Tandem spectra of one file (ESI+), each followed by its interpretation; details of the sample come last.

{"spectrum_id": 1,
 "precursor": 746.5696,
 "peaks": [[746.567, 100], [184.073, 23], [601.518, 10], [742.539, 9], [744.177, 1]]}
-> C41H81NO8P+; most likely C41H80NO8P as [M+H]+. No structure assigned. Class: Glycerophospholipids. Elutes at 396 s.
Assigned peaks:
- 184.073: C5H15NO4P+
- 601.518: C39H69O4+
- 746.567: precursor

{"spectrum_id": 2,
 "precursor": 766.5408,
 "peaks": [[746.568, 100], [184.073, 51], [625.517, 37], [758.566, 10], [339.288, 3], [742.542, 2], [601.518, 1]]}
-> Composition C43H77NO8P+; not identified further. Elutes at 396 s.

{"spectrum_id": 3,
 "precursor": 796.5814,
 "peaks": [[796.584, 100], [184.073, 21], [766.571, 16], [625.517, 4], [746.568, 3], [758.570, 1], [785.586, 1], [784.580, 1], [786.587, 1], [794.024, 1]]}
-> Ion formula probably C45H83NO8P+. Elutes at 397 s.
Assigned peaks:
- 184.073: C5H15NO4P+
- 746.568: C41H81NO8P+
- 758.570: C42H81NO8P+
- 766.571: C44H81NO7P+
- 796.584: precursor

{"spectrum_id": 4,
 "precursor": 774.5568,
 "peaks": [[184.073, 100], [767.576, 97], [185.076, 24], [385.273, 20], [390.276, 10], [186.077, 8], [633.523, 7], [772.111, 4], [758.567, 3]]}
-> Tentatively the lipid PC 34:2;O (C42H80NO9P, [M+H]+). Elutes at 405 s.

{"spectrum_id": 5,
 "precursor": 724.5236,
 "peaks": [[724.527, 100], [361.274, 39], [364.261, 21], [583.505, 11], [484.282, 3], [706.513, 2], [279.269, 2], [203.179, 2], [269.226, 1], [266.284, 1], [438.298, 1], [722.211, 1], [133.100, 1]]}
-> Tentatively the lipid PE O-36:5 (C41H74NO7P, [M+H]+). Elutes at 406 s.
Assigned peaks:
- 361.274: C23H37O3+
- 484.282: C25H43NO6P+
- 583.505: C39H67O3+
- 706.513: C41H73NO6P+
- 724.527: precursor

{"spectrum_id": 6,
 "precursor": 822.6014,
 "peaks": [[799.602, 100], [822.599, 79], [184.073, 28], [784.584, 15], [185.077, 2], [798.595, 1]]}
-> Ion formula probably C47H85NO8P+. Elutes at 413 s.

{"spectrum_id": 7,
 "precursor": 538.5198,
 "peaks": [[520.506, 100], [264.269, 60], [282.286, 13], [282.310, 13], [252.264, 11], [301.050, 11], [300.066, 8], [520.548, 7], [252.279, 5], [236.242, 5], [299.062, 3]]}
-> Ranked ion formulas (unconfirmed): C34H68NO3+ (41% of fragment height). Top candidate: [M+H]+ of C34H67NO3. If C34H68NO3+: fragment formulas: 520.506 C34H66NO2+, 264.269 C18H34N+. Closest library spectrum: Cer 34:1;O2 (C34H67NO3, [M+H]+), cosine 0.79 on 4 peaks; too weak to name it. Elutes at 413 s.

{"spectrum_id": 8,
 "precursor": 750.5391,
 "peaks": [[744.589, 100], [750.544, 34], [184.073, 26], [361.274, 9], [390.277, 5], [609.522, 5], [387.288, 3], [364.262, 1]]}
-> Composition C43H77NO7P+; not identified further. Some main peaks are unassigned, so the spectrum may be mixed. Elutes at 414 s.

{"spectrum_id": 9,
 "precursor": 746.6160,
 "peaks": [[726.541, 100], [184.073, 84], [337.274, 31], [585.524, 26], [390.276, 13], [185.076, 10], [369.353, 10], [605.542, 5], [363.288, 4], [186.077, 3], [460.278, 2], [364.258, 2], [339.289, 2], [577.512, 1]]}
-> Ion formula probably C41H85N3O6P+. Elutes at 417 s.
Assigned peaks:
- 184.073: C5H15NO4P+
- 363.288: C23H39O3+
- 369.353: C27H45+

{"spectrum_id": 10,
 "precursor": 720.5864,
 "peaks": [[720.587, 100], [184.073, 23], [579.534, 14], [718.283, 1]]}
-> Likely the lipid PC O-32:0 (C40H82NO7P, [M+H]+). Elutes at 436 s.
Assigned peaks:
- 184.073: C5H15NO4P+
- 579.534: C37H71O4+
- 720.587: precursor

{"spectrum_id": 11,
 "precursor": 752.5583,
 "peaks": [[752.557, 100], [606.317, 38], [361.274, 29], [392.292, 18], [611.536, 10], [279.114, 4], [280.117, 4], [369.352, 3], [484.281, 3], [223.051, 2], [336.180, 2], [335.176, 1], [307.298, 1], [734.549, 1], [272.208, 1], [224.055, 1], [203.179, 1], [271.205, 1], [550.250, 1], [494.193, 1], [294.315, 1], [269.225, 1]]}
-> Composition C43H79NO7P+; not identified further. Class: Glycerophospholipids. Elutes at 442 s.
Assigned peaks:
- 223.051: C11H12O3P+
- 279.114: C15H20O3P+
- 361.274: C23H37O3+
- 369.352: C27H45+
- 484.281: C25H43NO6P+
- 611.536: C41H71O3+
- 752.557: precursor

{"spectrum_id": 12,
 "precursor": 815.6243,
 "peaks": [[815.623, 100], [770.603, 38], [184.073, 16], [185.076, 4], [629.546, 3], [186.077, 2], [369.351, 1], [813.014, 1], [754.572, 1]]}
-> Ion formula probably C45H88N2O8P+. Elutes at 443 s.
Assigned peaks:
- 184.073: C5H15NO4P+
- 770.603: C44H85NO7P+
- 815.623: precursor

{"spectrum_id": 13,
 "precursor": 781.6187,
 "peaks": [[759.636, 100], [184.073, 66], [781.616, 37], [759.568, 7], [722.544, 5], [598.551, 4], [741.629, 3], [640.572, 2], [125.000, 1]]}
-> Ion formula probably C43H87N2NaO6P+. Elutes at 445 s.

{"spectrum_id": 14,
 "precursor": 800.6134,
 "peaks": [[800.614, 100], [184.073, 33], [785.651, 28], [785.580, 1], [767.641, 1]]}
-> C45H87NO8P+; most likely C45H86NO8P as [M+H]+. No structure assigned. Class: Glycerophospholipids. Elutes at 446 s.
Assigned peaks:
- 184.073: C5H15NO4P+
- 800.614: precursor

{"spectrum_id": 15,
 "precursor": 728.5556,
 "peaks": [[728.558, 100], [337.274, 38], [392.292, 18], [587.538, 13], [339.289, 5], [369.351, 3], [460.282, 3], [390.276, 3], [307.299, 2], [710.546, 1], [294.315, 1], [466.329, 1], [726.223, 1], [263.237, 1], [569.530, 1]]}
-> Tentatively the lipid PE O-36:3 (C41H78NO7P, [M+H]+). Elutes at 449 s.
Assigned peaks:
- 307.299: C21H39O+
- 337.274: C21H37O3+
- 339.289: C21H39O3+
- 369.351: C27H45+
- 460.282: C23H43NO6P+
- 587.538: C39H71O3+
- 728.558: precursor

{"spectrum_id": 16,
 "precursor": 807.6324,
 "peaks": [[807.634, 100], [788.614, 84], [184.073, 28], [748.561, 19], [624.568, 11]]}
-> Tentatively the lipid SM 42:5;O2 (C47H87N2O6P, [M+H]+). Elutes at 458 s.
Assigned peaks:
- 184.073: C5H15NO4P+
- 748.561: C44H79NO6P+
- 788.614: C47H85N2O5P+•
- 807.634: precursor

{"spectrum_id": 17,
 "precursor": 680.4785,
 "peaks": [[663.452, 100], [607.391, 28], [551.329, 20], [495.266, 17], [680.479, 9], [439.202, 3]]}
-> [M+NH4]+ of C42H63O4P, probably Tris(2,4-di-tert-butylphenyl)phosphate, CC(C)(C)c1ccc(OP(=O)(Oc2ccc(C(C)(C)C)cc2C(C)(C)C)Oc2ccc(C(C)(C)C)cc2C(C)(C)C)c(C(C)(C)C)c1. Class: Organic phosphoric acids and derivatives. Elutes at 461 s.
Assigned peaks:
- 495.266: C30H40O4P+
- 551.329: C34H48O4P+
- 607.391: C38H56O4P+
- 663.452: C42H64O4P+
- 680.479: precursor
Ranked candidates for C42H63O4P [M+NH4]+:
- Tris(2,4-di-tert-butylphenyl)phosphate, CC(C)(C)c1ccc(OP(=O)(Oc2ccc(C(C)(C)C)cc2C(C)(C)C)Oc2ccc(C(C)(C)C)cc2C(C)(C)C)c(C(C)(C)C)c1 (0.73)
- tris(3,5-ditert-butylphenyl) phosphate, CC(C)(C)c1cc(OP(=O)(Oc2cc(C(C)(C)C)cc(C(C)(C)C)c2)Oc2cc(C(C)(C)C)cc(C(C)(C)C)c2)cc(C(C)(C)C)c1 (0.04)
- other (0.23)

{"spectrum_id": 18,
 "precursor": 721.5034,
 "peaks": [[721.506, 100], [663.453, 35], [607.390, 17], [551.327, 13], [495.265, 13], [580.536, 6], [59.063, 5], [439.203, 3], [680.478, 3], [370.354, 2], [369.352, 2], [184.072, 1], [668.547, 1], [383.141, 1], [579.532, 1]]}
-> Ion formula probably C44H70N2O4P+. Another ion of the same compound would help confirm this. Elutes at 461 s.
Assigned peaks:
- 369.352: C27H45+
- 439.203: C26H32O4P+
- 495.265: C30H40O4P+
- 551.327: C34H48O4P+
- 607.390: C38H56O4P+
- 663.453: C42H64O4P+
- 680.478: C42H67NO4P+
- 721.506: precursor

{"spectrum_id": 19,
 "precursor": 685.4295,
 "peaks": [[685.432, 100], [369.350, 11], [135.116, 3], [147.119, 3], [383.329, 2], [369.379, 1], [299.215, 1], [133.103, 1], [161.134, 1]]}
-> C42H63NaO4P+; most likely C42H63O4P as [M+Na]+. No structure assigned. Another ion of the same compound would help confirm this. Elutes at 462 s.
Assigned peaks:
- 135.116: C10H15+
- 685.432: precursor

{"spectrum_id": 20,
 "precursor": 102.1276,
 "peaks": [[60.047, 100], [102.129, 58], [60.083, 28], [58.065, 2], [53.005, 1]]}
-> Ion formula probably C6H16N+. Some main peaks are unassigned, so the spectrum may be mixed. Elutes at 470 s.

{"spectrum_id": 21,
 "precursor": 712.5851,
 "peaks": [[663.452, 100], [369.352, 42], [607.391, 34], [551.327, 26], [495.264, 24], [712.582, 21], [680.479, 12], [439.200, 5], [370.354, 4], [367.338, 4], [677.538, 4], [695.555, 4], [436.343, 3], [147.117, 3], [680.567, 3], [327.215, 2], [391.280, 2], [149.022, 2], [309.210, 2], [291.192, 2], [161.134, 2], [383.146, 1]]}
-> Ion formula probably C45H78NO5+. This scan alone may not settle the call. Some main peaks are unassigned, so the spectrum may be mixed. Elutes at 470 s.

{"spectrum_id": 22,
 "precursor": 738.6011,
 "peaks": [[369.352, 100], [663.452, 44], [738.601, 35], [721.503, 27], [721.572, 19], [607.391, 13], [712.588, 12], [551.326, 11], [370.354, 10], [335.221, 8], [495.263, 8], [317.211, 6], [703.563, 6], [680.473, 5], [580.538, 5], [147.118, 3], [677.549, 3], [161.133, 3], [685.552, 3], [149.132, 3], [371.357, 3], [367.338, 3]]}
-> C47H80NO5+; most likely C47H76O5 as [M+NH4]+. No structure assigned. Class: Steroids and steroid derivatives. Elutes at 471 s.
Assigned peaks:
- 317.211: C20H29O3+
- 335.221: C20H31O4+
- 369.352: C27H45+
- 703.563: C47H75O4+
- 712.588: C45H78NO5+
- 721.572: C47H77O5+
- 738.601: precursor

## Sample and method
Organism: Homo sapiens
Material: plasma
Title: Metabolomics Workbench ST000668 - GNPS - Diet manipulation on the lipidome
